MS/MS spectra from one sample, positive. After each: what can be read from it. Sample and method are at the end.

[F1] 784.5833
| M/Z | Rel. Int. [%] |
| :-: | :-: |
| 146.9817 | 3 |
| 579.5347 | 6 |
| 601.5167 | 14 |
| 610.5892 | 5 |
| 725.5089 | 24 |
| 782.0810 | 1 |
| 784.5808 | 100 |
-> Tentatively the lipid PC 34:0 (C42H84NO8P, [M+Na]+). Retention time: 7.1 min.
Peak assignments: 146.9817 = C2H5NaO4P+ | 610.5892 = C40H77NNaO+ | 725.5089 = C39H75NaO8P+ (C3H9N lost) | 784.5808 = C42H84NNaO8P+ precursor

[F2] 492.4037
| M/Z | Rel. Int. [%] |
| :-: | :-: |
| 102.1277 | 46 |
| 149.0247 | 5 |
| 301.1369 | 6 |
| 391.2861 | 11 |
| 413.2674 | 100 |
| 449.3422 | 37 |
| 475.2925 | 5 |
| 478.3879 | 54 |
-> Ion formula probably C30H54NO4+. The call may need more than this one scan. Some main peaks are unassigned, so the spectrum may be mixed. Retention time: 7.4 min.

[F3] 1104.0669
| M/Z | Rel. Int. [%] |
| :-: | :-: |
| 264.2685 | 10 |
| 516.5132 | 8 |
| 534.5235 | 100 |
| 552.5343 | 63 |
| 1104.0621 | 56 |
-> Ion formula probably C70H139N2O6+. Some main peaks are unassigned, so the spectrum may be mixed. Retention time: 7.2 min.

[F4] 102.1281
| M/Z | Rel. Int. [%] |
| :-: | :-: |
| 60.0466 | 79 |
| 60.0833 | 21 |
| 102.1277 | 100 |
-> Ion formula probably C6H16N+. Retention time: 7.0 min.

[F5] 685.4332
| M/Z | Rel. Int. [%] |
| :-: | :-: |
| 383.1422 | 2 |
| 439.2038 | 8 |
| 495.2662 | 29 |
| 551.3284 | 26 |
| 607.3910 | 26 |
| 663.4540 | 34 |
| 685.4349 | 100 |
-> Tentatively Tris(2,4-di-tert-butylphenyl)phosphate, CC(C)(C)c1ccc(OP(=O)(Oc2ccc(C(C)(C)C)cc2C(C)(C)C)Oc2ccc(C(C)(C)C)cc2C(C)(C)C)c(C(C)(C)C)c1 (C42H63O4P, [M+Na]+). Class: Organic phosphoric acids and derivatives. Retention time: 7.6 min.
Peak assignments: 383.1422 = C22H24O4P+ | 685.4349 = C42H63NaO4P+ precursor
Structure candidates for C42H63O4P [M+Na]+, most likely first: 0.63 Tris(2,4-di-tert-butylphenyl)phosphate, CC(C)(C)c1ccc(OP(=O)(Oc2ccc(C(C)(C)C)cc2C(C)(C)C)Oc2ccc(C(C)(C)C)cc2C(C)(C)C)c(C(C)(C)C)c1 | 0.05 tris(3,5-ditert-butylphenyl) phosphate, CC(C)(C)c1cc(OP(=O)(Oc2cc(C(C)(C)C)cc(C(C)(C)C)c2)Oc2cc(C(C)(C)C)cc(C(C)(C)C)c2)cc(C(C)(C)C)c1 | 0.32 other

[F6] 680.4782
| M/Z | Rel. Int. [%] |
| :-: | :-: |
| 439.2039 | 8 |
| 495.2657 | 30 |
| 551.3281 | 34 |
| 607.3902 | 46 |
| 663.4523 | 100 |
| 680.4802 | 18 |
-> [M+NH4]+ of C42H63O4P, probably Tris(2,4-di-tert-butylphenyl)phosphate, CC(C)(C)c1ccc(OP(=O)(Oc2ccc(C(C)(C)C)cc2C(C)(C)C)Oc2ccc(C(C)(C)C)cc2C(C)(C)C)c(C(C)(C)C)c1. Class: Organic phosphoric acids and derivatives. Retention time: 7.6 min.
Peak assignments: 439.2039 = C26H32O4P+ | 495.2657 = C30H40O4P+ | 551.3281 = C34H48O4P+ | 607.3902 = C38H56O4P+ (C4H11N lost) | 663.4523 = C42H64O4P+ (NH3 lost) | 680.4802 = C42H67NO4P+ precursor
Structure candidates for C42H63O4P [M+NH4]+, most likely first: 0.73 Tris(2,4-di-tert-butylphenyl)phosphate, CC(C)(C)c1ccc(OP(=O)(Oc2ccc(C(C)(C)C)cc2C(C)(C)C)Oc2ccc(C(C)(C)C)cc2C(C)(C)C)c(C(C)(C)C)c1 | 0.04 tris(3,5-ditert-butylphenyl) phosphate, CC(C)(C)c1cc(OP(=O)(Oc2cc(C(C)(C)C)cc(C(C)(C)C)c2)Oc2cc(C(C)(C)C)cc(C(C)(C)C)c2)cc(C(C)(C)C)c1 | 0.23 other

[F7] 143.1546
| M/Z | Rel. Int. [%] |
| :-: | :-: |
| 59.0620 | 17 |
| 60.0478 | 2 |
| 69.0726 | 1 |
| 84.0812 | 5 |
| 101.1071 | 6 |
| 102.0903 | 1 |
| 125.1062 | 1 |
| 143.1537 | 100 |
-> C8H19N2+; most likely C8H18N2 as [M+H]+. No structure assigned. Retention time: 7.0 min.

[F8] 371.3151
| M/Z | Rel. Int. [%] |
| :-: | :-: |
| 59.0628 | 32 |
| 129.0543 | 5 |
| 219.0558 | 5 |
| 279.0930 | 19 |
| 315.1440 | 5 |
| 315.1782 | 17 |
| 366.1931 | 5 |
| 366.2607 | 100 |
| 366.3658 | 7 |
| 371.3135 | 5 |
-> Ion formula probably C22H43O4+. Some main peaks are unassigned, so the spectrum may be mixed. Retention time: 6.9 min.

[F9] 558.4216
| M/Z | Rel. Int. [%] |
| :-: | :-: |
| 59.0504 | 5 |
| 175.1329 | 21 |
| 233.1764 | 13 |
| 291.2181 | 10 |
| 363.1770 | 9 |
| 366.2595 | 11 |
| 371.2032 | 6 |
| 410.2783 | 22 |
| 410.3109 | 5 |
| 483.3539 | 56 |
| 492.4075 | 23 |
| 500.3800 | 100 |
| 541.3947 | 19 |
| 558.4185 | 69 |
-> Neutral losses: NH3 to 541.3947. Retention time: 6.9 min.

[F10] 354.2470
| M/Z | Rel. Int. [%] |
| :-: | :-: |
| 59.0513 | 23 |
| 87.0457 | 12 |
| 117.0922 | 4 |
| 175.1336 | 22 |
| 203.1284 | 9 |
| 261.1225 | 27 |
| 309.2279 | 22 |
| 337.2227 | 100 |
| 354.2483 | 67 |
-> C16H36NO7+; most likely C16H32O7 as [M+NH4]+. No structure assigned. Retention time: 7.4 min.
Peak assignments: 117.0922 = C6H13O2+ | 175.1336 = C9H19O3+ | 309.2279 = C15H33O6+ (CH3NO lost) | 337.2227 = C16H33O7+ (NH3 lost) | 354.2483 = C16H36NO7+ precursor
Structure candidates for C16H32O7 [M+NH4]+, most likely first: 0.09 CC(O)COC(C)COC(C)COC(C)COC(C)COC=O (in silico) | 0.05 O=COCCCOCCCOCCCOCCCOCCCO (in silico) | 0.86 other

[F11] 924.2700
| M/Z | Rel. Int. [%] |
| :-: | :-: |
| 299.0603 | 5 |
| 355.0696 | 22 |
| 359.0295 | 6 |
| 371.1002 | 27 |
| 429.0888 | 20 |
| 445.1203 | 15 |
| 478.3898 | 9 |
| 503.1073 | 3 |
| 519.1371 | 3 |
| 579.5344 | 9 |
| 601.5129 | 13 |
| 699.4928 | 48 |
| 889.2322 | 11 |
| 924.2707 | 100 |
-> Likely siloxane background ion. This scan alone may not settle the call. Retention time: 6.7 min.

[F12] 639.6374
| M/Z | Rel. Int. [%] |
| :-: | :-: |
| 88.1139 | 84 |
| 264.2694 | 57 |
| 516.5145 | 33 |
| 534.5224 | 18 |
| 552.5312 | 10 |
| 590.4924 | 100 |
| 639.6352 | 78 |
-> Likely inorganic or metal-containing ion. This scan alone may not settle the call. Retention time: 7.1 min.

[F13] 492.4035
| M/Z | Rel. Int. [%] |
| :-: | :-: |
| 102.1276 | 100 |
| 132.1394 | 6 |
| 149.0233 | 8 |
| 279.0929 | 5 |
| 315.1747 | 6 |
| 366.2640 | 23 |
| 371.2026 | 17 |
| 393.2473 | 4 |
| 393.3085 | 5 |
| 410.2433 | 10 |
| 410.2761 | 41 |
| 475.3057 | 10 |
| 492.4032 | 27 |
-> Small ions: 132.1394 C7H18NO+, 102.1276 C6H16N+. Retention time: 6.9 min.

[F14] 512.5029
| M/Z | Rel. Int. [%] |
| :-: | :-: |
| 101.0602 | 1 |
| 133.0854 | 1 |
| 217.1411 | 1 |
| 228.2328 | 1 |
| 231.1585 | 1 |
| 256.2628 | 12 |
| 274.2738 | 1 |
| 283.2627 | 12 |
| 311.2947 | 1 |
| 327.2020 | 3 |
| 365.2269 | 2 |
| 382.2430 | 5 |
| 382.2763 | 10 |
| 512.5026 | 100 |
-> Ion formula probably C32H66NO3+. May be an in-source fragment. Retention time: 7.5 min.
Peak assignments: 101.0602 = C5H9O2+ | 228.2328 = C14H30NO+ | 256.2628 = C16H34NO+ | 274.2738 = C16H36NO2+ | 283.2627 = C18H35O2+ | 311.2947 = C20H39O2+ | 512.5026 = C32H66NO3+ precursor

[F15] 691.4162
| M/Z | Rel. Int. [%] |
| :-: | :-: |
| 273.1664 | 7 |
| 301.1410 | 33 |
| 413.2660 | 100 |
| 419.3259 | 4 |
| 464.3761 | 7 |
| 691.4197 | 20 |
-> Ion formula probably C40H60NaO8+. This scan alone may not settle the call. Retention time: 6.8 min.
Peak assignments: 273.1664 = C12H26NaO5+ | 419.3259 = C28H44NaO+ | 691.4197 = C40H60NaO8+ precursor

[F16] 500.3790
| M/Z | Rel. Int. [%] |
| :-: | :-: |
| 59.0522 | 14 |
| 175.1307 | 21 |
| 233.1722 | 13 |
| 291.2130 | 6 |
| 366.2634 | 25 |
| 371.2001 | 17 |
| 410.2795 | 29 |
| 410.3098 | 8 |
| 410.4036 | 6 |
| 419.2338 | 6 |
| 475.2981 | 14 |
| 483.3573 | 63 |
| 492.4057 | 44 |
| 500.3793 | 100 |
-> Ion formula probably C24H54NO9+. The call may need more than this one scan. Retention time: 6.9 min.

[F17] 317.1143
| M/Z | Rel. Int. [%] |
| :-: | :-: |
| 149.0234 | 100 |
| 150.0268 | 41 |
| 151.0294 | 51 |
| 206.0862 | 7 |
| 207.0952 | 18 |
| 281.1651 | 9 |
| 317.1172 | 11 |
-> Likely Dibutyl phthalate, CCCCOC(=O)c1ccccc1C(=O)OCCCC or a close isomer (C16H22O4, [M+K]+). Retention time: 7.6 min.

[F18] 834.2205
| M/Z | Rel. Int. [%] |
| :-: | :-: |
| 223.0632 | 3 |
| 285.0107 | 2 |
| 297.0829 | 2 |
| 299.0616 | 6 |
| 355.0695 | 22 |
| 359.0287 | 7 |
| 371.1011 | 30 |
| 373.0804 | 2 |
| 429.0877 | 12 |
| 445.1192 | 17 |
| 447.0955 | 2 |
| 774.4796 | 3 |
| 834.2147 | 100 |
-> Likely siloxane background ion. Retention time: 7.3 min.

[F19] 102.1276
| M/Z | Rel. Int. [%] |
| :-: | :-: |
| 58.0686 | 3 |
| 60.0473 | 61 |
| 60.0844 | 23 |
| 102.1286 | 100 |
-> Ion formula probably C6H16N+. Retention time: 7.5 min.

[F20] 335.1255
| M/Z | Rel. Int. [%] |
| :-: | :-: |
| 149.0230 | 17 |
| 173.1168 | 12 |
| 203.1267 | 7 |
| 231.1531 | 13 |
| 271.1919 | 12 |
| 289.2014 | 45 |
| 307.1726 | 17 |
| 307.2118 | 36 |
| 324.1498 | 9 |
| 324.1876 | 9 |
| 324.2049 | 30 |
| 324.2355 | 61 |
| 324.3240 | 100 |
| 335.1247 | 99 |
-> Ion formula C19H20NaO4+; adduct and structure open. This ion alone may not settle the call. Some main peaks are unassigned, so the spectrum may be mixed. Retention time: 6.7 min.

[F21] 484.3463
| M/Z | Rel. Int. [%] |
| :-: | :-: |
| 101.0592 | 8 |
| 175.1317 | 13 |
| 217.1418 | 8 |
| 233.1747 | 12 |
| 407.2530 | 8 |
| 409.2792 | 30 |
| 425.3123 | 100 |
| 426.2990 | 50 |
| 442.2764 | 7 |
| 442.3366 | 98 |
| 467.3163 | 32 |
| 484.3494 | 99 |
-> Ion formula probably C27H50NO4S+. Retention time: 6.8 min.
Peak assignments: 101.0592 = C5H9O2+ | 175.1317 = C9H19O3+ | 217.1418 = C11H21O4+ | 233.1747 = C12H25O4+ | 409.2792 = C24H41O3S+ (C3H9NO lost) | 442.3366 = C25H48NO3S+ (C2H2O lost) | 467.3163 = C27H47O4S+ (NH3 lost) | 484.3494 = C27H50NO4S+ precursor

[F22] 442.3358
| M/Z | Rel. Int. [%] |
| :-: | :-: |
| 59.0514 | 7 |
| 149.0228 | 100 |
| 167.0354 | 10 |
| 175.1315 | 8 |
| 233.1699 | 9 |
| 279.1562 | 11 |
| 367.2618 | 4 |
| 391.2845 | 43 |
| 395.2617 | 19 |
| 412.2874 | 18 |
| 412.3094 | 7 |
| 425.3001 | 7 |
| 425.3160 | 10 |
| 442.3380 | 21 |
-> Ion formula probably C21H48NO8+. This scan alone may not settle the call. Retention time: 7.6 min.

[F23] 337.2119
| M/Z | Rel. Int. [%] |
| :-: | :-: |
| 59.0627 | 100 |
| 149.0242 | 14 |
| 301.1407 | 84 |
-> Likely metal adduct ion. Retention time: 7.4 min.

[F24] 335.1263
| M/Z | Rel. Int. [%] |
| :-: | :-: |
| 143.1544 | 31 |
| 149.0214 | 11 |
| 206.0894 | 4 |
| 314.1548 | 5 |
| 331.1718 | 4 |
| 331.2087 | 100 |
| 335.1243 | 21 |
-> Ion formula C19H20NaO4+; adduct and structure open. This ion alone may not settle the call. Some main peaks are unassigned, so the spectrum may be mixed. Retention time: 7.5 min.

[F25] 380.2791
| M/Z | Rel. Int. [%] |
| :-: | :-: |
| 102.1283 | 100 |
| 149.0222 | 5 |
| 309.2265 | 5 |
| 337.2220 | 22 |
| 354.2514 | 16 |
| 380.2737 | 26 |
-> Ion formula probably C22H38NO4+. This scan alone may not settle the call. Retention time: 7.5 min.
Peak assignments: 102.1283 = C6H16N+ | 149.0222 = C8H5O3+

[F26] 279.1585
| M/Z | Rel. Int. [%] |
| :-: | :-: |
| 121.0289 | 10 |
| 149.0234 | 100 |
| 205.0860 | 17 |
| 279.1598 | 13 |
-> [M+H]+ of C16H22O4; a weak lead is Dibutyl phthalate, CCCCOC(=O)c1ccccc1C(=O)OCCCC or something close to it. Class: Benzene and substituted derivatives. Retention time: 7.6 min.
Peak assignments: 121.0289 = C7H5O2+ | 149.0234 = C8H5O3+ | 205.0860 = C12H13O3+ (C4H10O lost) | 279.1598 = C16H23O4+ precursor
Structure candidates for C16H22O4 [M+H]+, most likely first: 0.30 Octyl hydrogen phthalate, CCCCCCCCOC(=O)c1ccccc1C(=O)O | 0.12 Dibutyl phthalate, CCCCOC(=O)c1ccccc1C(=O)OCCCC | 0.05 Diisobutyl phthalate, CC(C)COC(=O)c1ccccc1C(=O)OCC(C)C | 0.04 Butyl isobutyl phthalate, CCCCOC(=O)c1ccccc1C(=O)OCC(C)C | 0.49 other

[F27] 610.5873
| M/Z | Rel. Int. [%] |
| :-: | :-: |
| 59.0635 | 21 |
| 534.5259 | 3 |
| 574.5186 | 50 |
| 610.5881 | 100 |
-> Likely inorganic or metal-containing ion. Retention time: 7.0 min.

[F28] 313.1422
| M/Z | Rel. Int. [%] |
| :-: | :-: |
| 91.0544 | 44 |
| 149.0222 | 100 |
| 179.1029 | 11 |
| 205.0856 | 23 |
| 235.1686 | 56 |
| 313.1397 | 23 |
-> Likely Benzyl butyl phthalate, CCCCOC(=O)c1ccccc1C(=O)OCc1ccccc1 or a close isomer (C19H20O4, [M+H]+). Class: Benzene and substituted derivatives. Retention time: 6.8 min.
Peak assignments: 91.0544 = C7H7+ | 149.0222 = C8H5O3+ | 205.0856 = C12H13O3+ | 313.1397 = C19H21O4+ precursor
Structure candidates for C19H20O4 [M+H]+, most likely first: 0.43 Benzyl butyl phthalate, CCCCOC(=O)c1ccccc1C(=O)OCc1ccccc1 | 0.57 other

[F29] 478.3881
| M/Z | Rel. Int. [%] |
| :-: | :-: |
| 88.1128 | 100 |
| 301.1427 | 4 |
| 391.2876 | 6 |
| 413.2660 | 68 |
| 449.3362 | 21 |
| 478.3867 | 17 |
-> Ion formula probably C29H52NO4+. This scan alone may not settle the call. Retention time: 7.4 min.
Peak assignments: 88.1128 = C5H14N+ | 391.2876 = C24H39O4+ (C5H13N lost) | 478.3867 = C29H52NO4+ precursor

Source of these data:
Sample origin: Mus musculus
This injection: method: QTOF positive mode; material: lipid standards; run type: standard
Dataset: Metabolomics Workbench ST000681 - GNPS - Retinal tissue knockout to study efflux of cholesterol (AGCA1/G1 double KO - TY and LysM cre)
